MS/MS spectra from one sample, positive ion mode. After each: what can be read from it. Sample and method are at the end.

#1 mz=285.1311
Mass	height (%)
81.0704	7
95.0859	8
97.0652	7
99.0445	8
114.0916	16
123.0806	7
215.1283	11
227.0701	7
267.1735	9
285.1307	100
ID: Low-mass fragments fit 123.0806 C8H11O+, 114.0916 C6H12NO+, 99.0445 C5H7O2+, 97.0652 C6H9O+, 95.0859 C7H11+, 81.0704 C6H9+. RT 155 s.

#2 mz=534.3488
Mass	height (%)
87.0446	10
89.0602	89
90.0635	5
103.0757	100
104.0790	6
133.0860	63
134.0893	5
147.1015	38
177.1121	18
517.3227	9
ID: [M+NH4]+ of C23H48O12, probably COCCOCCOCCOCCOCCOCCOCCOCCOCCOCCOCCO. Class: Organooxygen compounds. RT 156 s.
Peak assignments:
  87.0446 C4H7O2+
  89.0602 C4H9O2+
  103.0757 C5H11O2+ (*CCOCCOC)
  147.1015 C7H15O3+ (*CCOCCOCCOC)
  177.1121 C8H17O4+
  517.3227 C23H49O12+ (NH3 lost)
Chance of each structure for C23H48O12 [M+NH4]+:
  COCCOCCOCCOCCOCCOCCOCCOCCOCCOCCOCCO 0.77
  not listed 0.23

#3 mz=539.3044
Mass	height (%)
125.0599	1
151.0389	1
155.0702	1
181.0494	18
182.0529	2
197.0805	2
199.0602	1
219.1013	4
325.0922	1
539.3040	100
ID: [M+Na]+ of C23H48O12; best candidate, uncertain: COCCOCCOCCOCCOCCOCCOCCOCCOCCOCCOCCO. Class: Organooxygen compounds. Another ion of the same compound would help confirm this. RT 156 s.
Peak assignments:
  125.0599 C7H9O2+
  151.0389 C8H7O3+
  155.0702 C8H11O3+
  181.0494 C9H9O4+
  197.0805 C10H13O4+
  199.0602 C9H11O5+
  219.1013 C13H15O3+
  539.3040 precursor

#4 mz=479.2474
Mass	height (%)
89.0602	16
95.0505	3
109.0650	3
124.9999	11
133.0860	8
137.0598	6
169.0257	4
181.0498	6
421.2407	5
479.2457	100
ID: Low-mass fragments fit 109.0650 C7H9O+, 89.0602 C4H9O2+. Possible markers: 89.0602 (polyethylene glycol unit). RT 157 s.

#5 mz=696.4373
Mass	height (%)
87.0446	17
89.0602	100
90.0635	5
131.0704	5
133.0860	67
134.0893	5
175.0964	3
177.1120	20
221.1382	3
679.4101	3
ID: [M+NH4]+ of C30H62O16, probably HO-PEG15-OH, OCCOCCOCCOCCOCCOCCOCCOCCOCCOCCOCCOCCOCCOCCOCCO. Class: Organooxygen compounds. RT 157 s.
Peak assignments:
  87.0446 C4H7O2+
  89.0602 C4H9O2+ (*CCOCCO)
  131.0704 C6H11O3+
  177.1120 C8H17O4+ (*CCOCCOCCOCCO)
Chance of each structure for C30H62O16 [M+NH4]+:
  HO-PEG15-OH, OCCOCCOCCOCCOCCOCCOCCOCCOCCOCCOCCOCCOCCOCCOCCO 0.89
  not listed 0.11

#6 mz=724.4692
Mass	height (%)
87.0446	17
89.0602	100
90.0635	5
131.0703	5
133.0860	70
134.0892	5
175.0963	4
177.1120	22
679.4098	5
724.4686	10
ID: Best ion formula, uncertain: C32H70NO16+. RT 158 s.
Peak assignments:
  87.0446 C4H7O2+
  89.0602 C4H9O2+
  131.0703 C6H11O3+
  177.1120 C8H17O4+
  679.4098 C30H63O16+ (C2H7N lost)
  724.4686 precursor
Chance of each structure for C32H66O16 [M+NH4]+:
  OCCOCCOCCOCCOCCOCCOCCOCCCCOCCOCCOCCOCCOCCOCCOCCO (in silico) 0.11
  CCOCCOCCOCCOCCOCCOCCOCCOCCOCCOCCOCCOCCOCCOCCOCCO 0.04
  not listed 0.85

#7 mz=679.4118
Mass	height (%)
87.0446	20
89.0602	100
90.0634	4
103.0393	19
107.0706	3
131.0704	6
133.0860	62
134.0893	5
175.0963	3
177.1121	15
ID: [M+H]+ of C30H62O16, probably HO-PEG15-OH, OCCOCCOCCOCCOCCOCCOCCOCCOCCOCCOCCOCCOCCOCCOCCO. Class: Organooxygen compounds. RT 159 s.
Peak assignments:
  87.0446 C4H7O2+
  89.0602 C4H9O2+ (*CCOCCO)
  103.0393 C4H7O3+
  131.0704 C6H11O3+
  177.1121 C8H17O4+ (*CCOCCOCCOCCO)
Chance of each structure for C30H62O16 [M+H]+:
  HO-PEG15-OH, OCCOCCOCCOCCOCCOCCOCCOCCOCCOCCOCCOCCOCCOCCOCCO 0.86
  not listed 0.14

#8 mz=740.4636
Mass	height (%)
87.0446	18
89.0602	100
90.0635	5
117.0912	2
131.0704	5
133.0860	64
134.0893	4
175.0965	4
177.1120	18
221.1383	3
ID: [M+NH4]+ of C32H66O17, probably HO-PEG16-OH, OCCOCCOCCOCCOCCOCCOCCOCCOCCOCCOCCOCCOCCOCCOCCOCCO. Class: Organooxygen compounds. RT 160 s.
Peak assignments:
  87.0446 C4H7O2+
  89.0602 C4H9O2+ (*CCOCCO)
  131.0704 C6H11O3+
  177.1120 C8H17O4+ (*CCOCCOCCOCCO)
Chance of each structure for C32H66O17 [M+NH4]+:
  HO-PEG16-OH, OCCOCCOCCOCCOCCOCCOCCOCCOCCOCCOCCOCCOCCOCCOCCOCCO 0.84
  not listed 0.16

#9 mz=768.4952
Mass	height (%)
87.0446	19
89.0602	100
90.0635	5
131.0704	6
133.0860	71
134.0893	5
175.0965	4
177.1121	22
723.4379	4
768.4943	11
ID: Ion C34H74NO17+, likely [M+NH4]+ of C34H70O17; structure open. Class: Organooxygen compounds. RT 161 s.
Peak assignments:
  87.0446 C4H7O2+
  89.0602 C4H9O2+
  131.0704 C6H11O3+
  175.0965 C8H15O4+
  177.1121 C8H17O4+
  723.4379 C32H67O17+ (C2H7N lost)
  768.4943 precursor
Chance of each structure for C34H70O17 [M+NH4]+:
  CCC(CO)(COCCOCCOCCOCCOCCOCCOCCO)COCCOCCOCCOCCOCCOCCOCCO (in silico) 0.07
  CCC(COCCOCCOCCOCCO)(COCCOCCOCCOCCOCCO)COCCOCCOCCOCCOCCO (in silico) 0.04
  not listed 0.89

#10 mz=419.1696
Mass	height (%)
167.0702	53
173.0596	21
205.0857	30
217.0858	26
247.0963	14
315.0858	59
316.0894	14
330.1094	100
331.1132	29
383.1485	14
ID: [M+H]+ of C22H26O8; probably syringaresinol, COc1cc(C2OCC3C(c4cc(OC)c(O)c(OC)c4)OCC23)cc(OC)c1O or a near isomer. RT 162 s.
Peak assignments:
  167.0702 C9H11O3+
  173.0596 C11H9O2+
  205.0857 C12H13O3+
  217.0858 C13H13O3+
  247.0963 C14H15O4+
  315.0858 C17H15O6+
  330.1094 C18H18O6+•
  383.1485 C22H23O6+ (2 H2O lost)
Chance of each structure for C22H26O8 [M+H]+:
  syringaresinol, COc1cc(C2OCC3C(c4cc(OC)c(O)c(OC)c4)OCC23)cc(OC)c1O 0.44
  not listed 0.56

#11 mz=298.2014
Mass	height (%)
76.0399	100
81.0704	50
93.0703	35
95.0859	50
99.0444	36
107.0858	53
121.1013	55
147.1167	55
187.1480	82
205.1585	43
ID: Tentatively the lipid FA 14:2;O amide of glycine (C16H27NO4, [M+H]+). RT 163 s.
Peak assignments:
  76.0399 C2H6NO2+
  81.0704 C6H9+
  93.0703 C7H9+
  95.0859 C7H11+
  99.0444 C5H7O2+
  107.0858 C8H11+
  121.1013 C9H13+
  147.1167 C11H15+
  187.1480 C14H19+
  205.1585 C14H21O+ (C2H7NO3 lost)

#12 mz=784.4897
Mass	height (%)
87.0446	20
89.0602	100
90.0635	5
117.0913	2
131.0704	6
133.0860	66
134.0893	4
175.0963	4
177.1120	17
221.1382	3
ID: [M+NH4]+ of C34H70O18, probably HO-PEG17-OH, OCCOCCOCCOCCOCCOCCOCCOCCOCCOCCOCCOCCOCCOCCOCCOCCOCCO. Class: Organooxygen compounds. RT 164 s.
Peak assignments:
  87.0446 C4H7O2+
  89.0602 C4H9O2+ (*CCOCCO)
  131.0704 C6H11O3+
  177.1120 C8H17O4+ (*CCOCCOCCOCCO)
Chance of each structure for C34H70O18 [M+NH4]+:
  HO-PEG17-OH, OCCOCCOCCOCCOCCOCCOCCOCCOCCOCCOCCOCCOCCOCCOCCOCCOCCO 0.87
  not listed 0.13

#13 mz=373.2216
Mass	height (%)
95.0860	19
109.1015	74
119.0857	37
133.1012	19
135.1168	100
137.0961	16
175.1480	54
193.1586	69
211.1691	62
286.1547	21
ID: Ion C19H33O7+, likely [M+H]+ of C19H32O7; structure open. Class: Fatty Acyls. RT 165 s.
Peak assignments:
  95.0860 C7H11+
  109.1015 C8H13+
  119.0857 C9H11+
  135.1168 C10H15+
  137.0961 C9H13O+
  175.1480 C13H19+
  193.1586 C13H21O+
  211.1691 C13H23O2+
Chance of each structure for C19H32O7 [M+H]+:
  CC1=CC(=O)CC(C)(C)C1CCC(C)OC1OC(CO)C(O)C(O)C1O 0.12
  not listed 0.88

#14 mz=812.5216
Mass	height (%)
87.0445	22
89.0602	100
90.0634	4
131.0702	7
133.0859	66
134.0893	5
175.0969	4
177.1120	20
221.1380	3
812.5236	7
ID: Ion C36H78NO18+, likely [M+NH4]+ of C36H74O18; structure open. Class: Organooxygen compounds. RT 165 s.
Peak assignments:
  87.0445 C4H7O2+
  89.0602 C4H9O2+
  131.0702 C6H11O3+
  177.1120 C8H17O4+
  812.5236 precursor
Chance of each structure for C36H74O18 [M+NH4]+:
  CCC(COCCOCCOCCOCCOCCO)(COCCOCCOCCOCCOCCO)COCCOCCOCCOCCOCCO 0.30
  CCC(COCCOCCOCCOCCO)(COCCOCCOCCOCCO)COCCOCCOCCOCCOCCOCCOCCO (in silico) 0.05
  CCC(CO)(COCCOCCOCCOCCOCCOCCOCCO)COCCOCCOCCOCCOCCOCCOCCOCCO (in silico) 0.04
  not listed 0.61

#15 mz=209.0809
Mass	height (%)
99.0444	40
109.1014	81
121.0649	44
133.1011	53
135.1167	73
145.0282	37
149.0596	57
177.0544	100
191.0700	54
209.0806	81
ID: [M+H]+ of C11H12O4; best candidate, uncertain: Sinapaldehyde, COc1cc(C=CC=O)cc(OC)c1O. RT 165 s.
Peak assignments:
  99.0444 C5H7O2+
  109.1014 C8H13+ (C3O4 lost)
  121.0649 C8H9O+ (C3H4O3 lost)
  145.0282 C9H5O2+ (C2H8O2 lost)
  149.0596 C9H9O2+ (C2H4O2 lost)
  177.0544 C10H9O3+ (CH4O lost)
  191.0700 C11H11O3+ (H2O lost)
  209.0806 precursor
Chance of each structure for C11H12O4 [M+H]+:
  Sinapaldehyde, COc1cc(C=CC=O)cc(OC)c1O 0.53
  not listed 0.47

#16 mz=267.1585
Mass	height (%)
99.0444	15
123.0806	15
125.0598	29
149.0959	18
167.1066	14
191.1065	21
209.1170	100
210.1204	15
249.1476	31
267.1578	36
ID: Ion C15H23O4+, likely [M+H]+ of C15H22O4; structure open. RT 165 s.
Peak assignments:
  99.0444 C5H7O2+
  123.0806 C8H11O+
  125.0598 C7H9O2+
  149.0959 C10H13O+
  167.1066 C10H15O2+
  191.1065 C12H15O2+ (C3H8O2 lost)
  209.1170 C12H17O3+ (C3H6O lost)
  267.1578 precursor

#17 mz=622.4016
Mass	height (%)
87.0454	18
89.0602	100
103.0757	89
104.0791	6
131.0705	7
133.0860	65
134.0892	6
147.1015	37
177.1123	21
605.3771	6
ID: [M+NH4]+ of C27H56O14; best candidate, uncertain: COCCOCCOCCOCCOCCOCCOCCOCCOCCOCCOCCOCCOCCO. Class: Organooxygen compounds. RT 166 s.
Peak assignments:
  89.0602 C4H9O2+
  103.0757 C5H11O2+
  131.0705 C6H11O3+
  147.1015 C7H15O3+
  177.1123 C8H17O4+
  605.3771 C27H57O14+ (NH3 lost)
Chance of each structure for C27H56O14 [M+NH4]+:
  COCCOCCOCCOCCOCCOCCOCCOCCOCCOCCOCCOCCOCCO 0.64
  not listed 0.36

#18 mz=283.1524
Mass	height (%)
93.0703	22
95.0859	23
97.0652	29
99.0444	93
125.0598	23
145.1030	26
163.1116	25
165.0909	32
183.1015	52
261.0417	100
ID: Low-mass fragments fit 99.0444 C5H7O2+, 97.0652 C6H9O+, 95.0859 C7H11+, 93.0703 C7H9+. RT 167 s.

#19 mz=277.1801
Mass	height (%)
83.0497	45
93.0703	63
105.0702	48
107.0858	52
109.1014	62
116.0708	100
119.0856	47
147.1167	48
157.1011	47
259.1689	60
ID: Low-mass fragments fit 157.1011 C12H13+, 147.1167 C11H15+, 119.0856 C9H11+, 109.1014 C8H13+, 107.0858 C8H11+, 105.0702 C8H9+, 93.0703 C7H9+, 83.0497 C5H7O+. RT 167 s.

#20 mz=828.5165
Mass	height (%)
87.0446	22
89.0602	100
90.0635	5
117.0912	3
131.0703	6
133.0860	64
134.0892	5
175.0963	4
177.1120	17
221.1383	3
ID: [M+NH4]+ of C36H74O19, probably OCCOCCOCCOCCOCCOCCOCCOCCOCCOCCOCCOCCOCCOCCOCCOCCOCCOCCO. Class: Organooxygen compounds. RT 167 s.
Peak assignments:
  87.0446 C4H7O2+
  89.0602 C4H9O2+ (*CCOCCO)
  131.0703 C6H11O3+
  175.0963 C8H15O4+
  177.1120 C8H17O4+ (*CCOCCOCCOCCO)
Chance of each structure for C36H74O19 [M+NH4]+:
  OCCOCCOCCOCCOCCOCCOCCOCCOCCOCCOCCOCCOCCOCCOCCOCCOCCOCCO 0.70
  not listed 0.30

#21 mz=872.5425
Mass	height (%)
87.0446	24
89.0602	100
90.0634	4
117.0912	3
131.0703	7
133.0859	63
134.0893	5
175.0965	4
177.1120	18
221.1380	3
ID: [M+NH4]+ of C38H78O20, probably OCCOCCOCCOCCOCCOCCOCCOCCOCCOCCOCCOCCOCCOCCOCCOCCOCCOCCOCCO. Class: Organooxygen compounds. RT 170 s.
Peak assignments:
  87.0446 C4H7O2+
  89.0602 C4H9O2+ (*CCOCCO)
  131.0703 C6H11O3+
  175.0965 C8H15O4+
  177.1120 C8H17O4+ (*CCOCCOCCOCCO)
Chance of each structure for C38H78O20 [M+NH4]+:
  OCCOCCOCCOCCOCCOCCOCCOCCOCCOCCOCCOCCOCCOCCOCCOCCOCCOCCOCCO 0.73
  not listed 0.27

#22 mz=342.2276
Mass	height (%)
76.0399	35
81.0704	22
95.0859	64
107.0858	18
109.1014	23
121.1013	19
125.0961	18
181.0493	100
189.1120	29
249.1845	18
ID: Low-mass fragments fit 121.1013 C9H13+, 109.1014 C8H13+, 107.0858 C8H11+, 95.0859 C7H11+, 81.0704 C6H9+, 76.0399 C2H6NO2+. RT 171 s.

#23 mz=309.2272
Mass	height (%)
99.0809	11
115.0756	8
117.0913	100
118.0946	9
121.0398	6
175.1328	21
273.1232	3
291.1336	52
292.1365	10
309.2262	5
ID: Ion C15H33O6+, likely [M+H]+ of C15H32O6; structure open. Class: Organooxygen compounds. A better scan would help confirm this. RT 172 s.
Peak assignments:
  99.0809 C6H11O+
  115.0756 C6H11O2+
  117.0913 C6H13O2+
  175.1328 C9H19O3+
  309.2262 precursor
Chance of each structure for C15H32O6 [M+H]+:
  PPG (5), CC(O)COC(C)COC(C)COC(C)COC(C)CO 0.24
  OCCCOCCCOCCCOCCCOCCCO 0.05
  CC(O)COCC(C)OC(C)COCC(C)OC(C)CO 0.03
  not listed 0.68

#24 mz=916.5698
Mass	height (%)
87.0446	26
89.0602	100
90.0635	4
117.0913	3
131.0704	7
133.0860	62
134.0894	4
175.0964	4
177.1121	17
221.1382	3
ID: [M+NH4]+ of C40H82O21, probably OCCOCCOCCOCCOCCOCCOCCOCCOCCOCCOCCOCCOCCOCCOCCOCCOCCOCCOCCOCCO. Class: Organooxygen compounds. RT 173 s.
Peak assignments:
  87.0446 C4H7O2+
  89.0602 C4H9O2+ (*CCOCCO)
  131.0704 C6H11O3+
  177.1121 C8H17O4+ (*CCOCCOCCOCCO)
Chance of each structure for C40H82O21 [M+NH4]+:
  OCCOCCOCCOCCOCCOCCOCCOCCOCCOCCOCCOCCOCCOCCOCCOCCOCCOCCOCCOCCO 0.77
  not listed 0.23

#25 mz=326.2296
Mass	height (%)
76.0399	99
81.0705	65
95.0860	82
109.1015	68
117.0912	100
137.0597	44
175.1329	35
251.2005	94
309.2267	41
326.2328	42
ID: Best ion formula, uncertain: C18H32NO4+. RT 174 s.
Peak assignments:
  76.0399 C2H6NO2+
  81.0705 C6H9+
  95.0860 C7H11+
  109.1015 C8H13+
  117.0912 C6H13O2+
  137.0597 C8H9O2+
  175.1329 C9H19O3+
  251.2005 C16H27O2+ (C2H5NO2 lost)
  326.2328 precursor

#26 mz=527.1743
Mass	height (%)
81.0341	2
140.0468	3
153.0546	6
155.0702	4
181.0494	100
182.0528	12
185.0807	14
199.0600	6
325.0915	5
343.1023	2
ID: [M+H]+ of C24H30O13; a weak lead is COc1cc(C(=O)OCC2OC(Oc3cc(OC)c(OC)c(OC)c3)C(O)C(O)C2O)cc(OC)c1O or something close to it. Class: Tannins. RT 175 s.
Peak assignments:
  153.0546 C8H9O3+
  155.0702 C8H11O3+
  181.0494 C9H9O4+
  185.0807 C9H13O4+
  199.0600 C9H11O5+
  325.0915 C15H17O8+
Chance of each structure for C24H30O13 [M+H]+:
  COc1cc(C(=O)OCC2OC(Oc3cc(OC)c(OC)c(OC)c3)C(O)C(O)C2O)cc(OC)c1O 0.12
  COc1cc(OC)c(OC2OC(COC(=O)c3cc(OC)c(O)c(OC)c3)C(O)C(O)C2O)c(OC)c1 (in silico) 0.04
  not listed 0.84

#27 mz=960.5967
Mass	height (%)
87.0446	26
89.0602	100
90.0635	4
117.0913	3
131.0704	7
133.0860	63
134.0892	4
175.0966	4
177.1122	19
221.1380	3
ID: [M+NH4]+ of C42H86O22, probably OCCOCCOCCOCCOCCOCCOCCOCCOCCOCCOCCOCCOCCOCCOCCOCCOCCOCCOCCOCCOCCO. Class: Organooxygen compounds. RT 176 s.
Peak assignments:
  87.0446 C4H7O2+
  89.0602 C4H9O2+ (*CCOCCO)
  131.0704 C6H11O3+
  175.0966 C8H15O4+
  177.1122 C8H17O4+ (*CCOCCOCCOCCO)
Chance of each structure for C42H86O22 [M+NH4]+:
  OCCOCCOCCOCCOCCOCCOCCOCCOCCOCCOCCOCCOCCOCCOCCOCCOCCOCCOCCOCCOCCO 0.77
  not listed 0.23

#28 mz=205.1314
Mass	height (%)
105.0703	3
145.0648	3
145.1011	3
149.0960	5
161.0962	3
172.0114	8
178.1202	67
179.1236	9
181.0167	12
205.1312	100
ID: Best ion formula, uncertain: C10H18N2NaO+. RT 176 s.
Peak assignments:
  149.0960 C10H13O+ (H5N2Na lost)
  178.1202 C9H17NNaO+ (HCN lost)
  205.1312 precursor

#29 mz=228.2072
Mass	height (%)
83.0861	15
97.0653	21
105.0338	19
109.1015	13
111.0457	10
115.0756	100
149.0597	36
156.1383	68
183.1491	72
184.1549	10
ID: Best ion formula, uncertain: C12H26N3O+. This spectrum alone may not be enough to confirm it. RT 177 s.
Peak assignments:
  83.0861 C6H11+
  97.0653 C6H9O+
  105.0338 C7H5O+
  109.1015 C8H13+
  156.1383 C9H18NO+ (C3H8N2 lost)
  183.1491 C10H19N2O+ (C2H7N lost)

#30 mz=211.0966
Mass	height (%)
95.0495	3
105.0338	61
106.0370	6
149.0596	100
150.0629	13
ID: [M+H]+ of C11H14O4, probably 2-(2-Hydroxyethoxy)ethyl benzoate, O=C(OCCOCCO)c1ccccc1. Class: Benzene and substituted derivatives. RT 177 s.
Peak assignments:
  105.0338 C7H5O+ benzoyl
  149.0596 C9H9O2+ (*CCOC(=O)c1ccccc1)
Chance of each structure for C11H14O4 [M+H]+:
  2-(2-Hydroxyethoxy)ethyl benzoate, O=C(OCCOCCO)c1ccccc1 0.76
  not listed 0.24

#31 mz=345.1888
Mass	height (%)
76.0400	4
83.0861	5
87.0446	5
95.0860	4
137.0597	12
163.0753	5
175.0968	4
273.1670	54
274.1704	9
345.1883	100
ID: Low-mass fragments fit 95.0860 C7H11+, 87.0446 C4H7O2+, 83.0861 C6H11+, 76.0400 C2H6NO2+. RT 177 s.

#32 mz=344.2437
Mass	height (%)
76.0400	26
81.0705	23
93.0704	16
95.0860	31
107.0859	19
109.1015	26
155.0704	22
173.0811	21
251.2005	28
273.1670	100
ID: Best ion formula, uncertain: C18H34NO5+. RT 180 s.
Peak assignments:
  76.0400 C2H6NO2+
  81.0705 C6H9+
  93.0704 C7H9+
  95.0860 C7H11+
  107.0859 C8H11+
  109.1015 C8H13+
  155.0704 C8H11O3+
  173.0811 C8H13O4+
  251.2005 C16H27O2+ (C2H7NO3 lost)

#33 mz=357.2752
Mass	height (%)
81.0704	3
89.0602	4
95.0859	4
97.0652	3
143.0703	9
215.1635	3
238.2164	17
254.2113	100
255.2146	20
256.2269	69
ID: Ranked ion formulas (unconfirmed): C19H37N2O4+, score 0.54. Top candidate: [M+H]+ of C19H36N2O4. Under C19H37N2O4+: assigned ions: 256.2269 C15H30NO2+, 254.2113 C15H28NO2+, 238.2164 C15H28NO+, 143.0703 C7H11O3+, 95.0859 C7H11+. RT 182 s.

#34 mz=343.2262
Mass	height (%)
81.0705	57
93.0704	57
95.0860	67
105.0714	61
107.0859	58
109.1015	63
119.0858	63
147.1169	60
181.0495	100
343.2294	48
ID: Ion formula C22H31O3+; adduct and structure open. RT 183 s.
Peak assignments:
  81.0705 C6H9+
  93.0704 C7H9+
  95.0860 C7H11+
  107.0859 C8H11+
  109.1015 C8H13+
  119.0858 C9H11+
  147.1169 C11H15+
  343.2294 precursor

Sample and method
Source: Homo sapiens
MS platform: Q Exactive
Preparation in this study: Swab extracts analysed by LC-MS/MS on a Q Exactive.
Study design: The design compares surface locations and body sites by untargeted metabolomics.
Sample: area: right; material: skin swab
Title: MS Human habitat Group 3
Accession: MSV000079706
